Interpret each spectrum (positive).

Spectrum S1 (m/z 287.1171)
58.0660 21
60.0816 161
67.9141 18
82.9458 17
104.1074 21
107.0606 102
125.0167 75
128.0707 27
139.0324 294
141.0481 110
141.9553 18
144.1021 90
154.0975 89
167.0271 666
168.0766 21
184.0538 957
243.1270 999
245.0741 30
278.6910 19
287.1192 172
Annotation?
Ion C11H19N4O3S+, likely [M]+ of C11H19N4O3S; structure open. Class: Carboxylic acids and derivatives. Elutes at 1.6 min.
Possible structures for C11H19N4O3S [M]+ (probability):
- C[N+](C)(C)C(Cc1cnc(SCC(N)=O)[nH]1)C(=O)O (in silico): 0.17
- none of these: 0.83
Peak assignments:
- 60.0816 = C3H10N+
- 107.0606 = C6H7N2+ loss of C5H12N2O3S
- 125.0167 = C5H5N2S+ loss of C6H14N2O3
- 139.0324 = C6H7N2S+ loss of C5H12N2O3
- 141.0481 = C6H9N2S+ loss of C5H10N2O3
- 144.1021 = C7H14NO2+ loss of C4H5N3OS
- 154.0975 = C7H12N3O+ loss of C4H7NO2S
- 167.0271 = C7H7N2OS+ loss of C4H12N2O2
- 184.0538 = C7H10N3OS+ loss of C4H9NO2
- 287.1192 = C11H19N4O3S+ precursor

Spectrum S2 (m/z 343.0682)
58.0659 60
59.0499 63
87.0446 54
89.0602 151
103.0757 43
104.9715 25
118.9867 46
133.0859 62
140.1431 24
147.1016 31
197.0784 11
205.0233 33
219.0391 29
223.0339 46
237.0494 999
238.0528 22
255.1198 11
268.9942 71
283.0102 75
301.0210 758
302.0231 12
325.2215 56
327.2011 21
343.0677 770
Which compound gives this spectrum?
By mass alone: 133.0859 C6H13O3+, 89.0602 C4H9O2+, 87.0446 C4H7O2+. No formula scored well. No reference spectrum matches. Elutes at 1.7 min.

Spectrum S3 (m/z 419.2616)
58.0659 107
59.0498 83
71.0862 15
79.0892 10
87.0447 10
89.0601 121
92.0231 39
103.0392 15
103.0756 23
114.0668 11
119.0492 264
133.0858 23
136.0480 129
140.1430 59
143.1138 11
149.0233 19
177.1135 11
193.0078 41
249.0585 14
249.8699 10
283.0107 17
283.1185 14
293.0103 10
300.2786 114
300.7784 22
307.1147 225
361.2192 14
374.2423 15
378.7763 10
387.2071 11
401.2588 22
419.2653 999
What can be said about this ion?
By mass alone: 149.0233 C8H5O3+, 103.0756 C5H11O2+, 103.0392 C4H7O3+, 89.0601 C4H9O2+, 71.0862 C5H11+, 59.0498 C3H7O+. No formula scored well. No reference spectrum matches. Elutes at 1.8 min.

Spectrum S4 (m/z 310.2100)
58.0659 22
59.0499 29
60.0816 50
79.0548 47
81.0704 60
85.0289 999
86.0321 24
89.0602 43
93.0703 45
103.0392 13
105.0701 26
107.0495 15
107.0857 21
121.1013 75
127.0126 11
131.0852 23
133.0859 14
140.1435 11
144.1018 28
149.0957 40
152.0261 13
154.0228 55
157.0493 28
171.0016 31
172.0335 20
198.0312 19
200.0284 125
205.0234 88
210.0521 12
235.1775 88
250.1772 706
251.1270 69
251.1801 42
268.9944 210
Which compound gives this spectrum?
By mass alone: 85.0289 C4H5O2+, 81.0704 C6H9+. No formula scored well. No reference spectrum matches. Elutes at 1.8 min.

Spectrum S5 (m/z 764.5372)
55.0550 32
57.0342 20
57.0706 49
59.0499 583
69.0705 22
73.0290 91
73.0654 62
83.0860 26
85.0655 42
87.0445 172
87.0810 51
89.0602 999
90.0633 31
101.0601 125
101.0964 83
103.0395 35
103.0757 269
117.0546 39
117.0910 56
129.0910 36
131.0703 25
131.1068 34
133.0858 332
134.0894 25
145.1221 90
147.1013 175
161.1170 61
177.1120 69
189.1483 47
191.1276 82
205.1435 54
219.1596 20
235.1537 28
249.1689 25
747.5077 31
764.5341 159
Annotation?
By mass alone: 133.0858 C6H13O3+, 117.0910 C6H13O2+, 103.0757 C5H11O2+, 101.0964 C6H13O+, 101.0601 C5H9O2+, 89.0602 C4H9O2+, 87.0810 C5H11O+, 87.0445 C4H7O2+, 73.0654 C4H9O+, 73.0290 C3H5O2+. No formula scored well. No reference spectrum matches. Elutes at 1.9 min.

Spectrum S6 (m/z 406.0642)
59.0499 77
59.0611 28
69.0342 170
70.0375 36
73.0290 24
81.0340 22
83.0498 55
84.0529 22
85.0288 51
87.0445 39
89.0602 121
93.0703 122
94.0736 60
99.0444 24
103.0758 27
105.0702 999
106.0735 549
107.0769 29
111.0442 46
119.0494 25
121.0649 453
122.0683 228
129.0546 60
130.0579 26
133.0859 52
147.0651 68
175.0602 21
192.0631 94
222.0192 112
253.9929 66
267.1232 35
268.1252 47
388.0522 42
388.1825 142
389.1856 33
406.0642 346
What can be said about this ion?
[M+Na]+ of C16H15F2N3O4S; best candidate, uncertain: Pantoprazole, COc1ccnc(CS(=O)c2nc3cc(OC(F)F)ccc3[nH]2)c1OC. Class: Benzimidazoles. This scan alone may not settle the call. Elutes at 1.9 min.
Possible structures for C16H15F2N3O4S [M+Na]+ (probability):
- Pantoprazole, COc1ccnc(CS(=O)c2nc3cc(OC(F)F)ccc3[nH]2)c1OC: 0.55
- COc1ccnc(CS(=O)c2nc3ccc(C(O)(F)F)cc3[nH]2)c1OC: 0.08
- COc1ccnc(CS(=O)c2nc3c(F)c(OC)ccc3n2F)c1OC: 0.03
- COc1cnc(CS(=O)c2nc3ccc(OC(F)F)cc3[nH]2)cc1OC: 0.03
- none of these: 0.31
Peak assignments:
- 59.0499 = C3H7O+
- 69.0342 = C4H5O+
- 83.0498 = C5H7O+
- 85.0288 = C4H5O2+
- 105.0702 = C8H9+
- 111.0442 = C6H7O2+
- 121.0649 = C8H9O+
- 122.0683 = C4H9N3Na+
- 129.0546 = C6H9O3+
- 253.9929 = C10H5FNO4S+ loss of C6H10FN2Na
- 406.0642 = C16H15F2N3NaO4S+ precursor

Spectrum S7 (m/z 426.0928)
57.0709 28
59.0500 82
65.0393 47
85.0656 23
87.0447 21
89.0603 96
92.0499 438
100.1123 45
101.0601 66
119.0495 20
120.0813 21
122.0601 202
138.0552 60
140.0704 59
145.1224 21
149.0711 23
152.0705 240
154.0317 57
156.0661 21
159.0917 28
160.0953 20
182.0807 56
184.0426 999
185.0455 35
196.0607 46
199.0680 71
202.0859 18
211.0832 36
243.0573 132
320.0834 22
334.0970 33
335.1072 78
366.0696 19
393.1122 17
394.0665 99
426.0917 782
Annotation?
Best ion formula, uncertain: C18H18F2N3O5S+. Elutes at 1.9 min.
Peak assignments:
- 59.0500 = C3H7O+
- 100.1123 = C6H14N+
- 101.0601 = C5H9O2+
- 122.0601 = C7H8NO+
- 138.0552 = C7H8NO2+
- 140.0704 = C7H10NO2+
- 152.0705 = C8H10NO2+
- 243.0573 = C13H8FN2O2+ loss of C5H10FNO3S
- 426.0917 = C18H18F2N3O5S+ precursor

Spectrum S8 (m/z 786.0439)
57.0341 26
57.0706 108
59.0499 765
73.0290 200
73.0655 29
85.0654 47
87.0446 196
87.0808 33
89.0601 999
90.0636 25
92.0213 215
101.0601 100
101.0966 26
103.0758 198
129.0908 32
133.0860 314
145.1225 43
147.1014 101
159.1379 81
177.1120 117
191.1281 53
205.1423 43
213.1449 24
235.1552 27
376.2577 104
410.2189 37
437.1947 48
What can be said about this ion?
By mass alone: 159.1379 C9H19O2+, 133.0860 C6H13O3+, 103.0758 C5H11O2+, 101.0601 C5H9O2+, 89.0601 C4H9O2+, 87.0446 C4H7O2+, 73.0290 C3H5O2+. No formula scored well. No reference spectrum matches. Elutes at 2.1 min.

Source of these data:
Organism or sample type: Homo sapiens
MS platform: Q-Exactive MS
Study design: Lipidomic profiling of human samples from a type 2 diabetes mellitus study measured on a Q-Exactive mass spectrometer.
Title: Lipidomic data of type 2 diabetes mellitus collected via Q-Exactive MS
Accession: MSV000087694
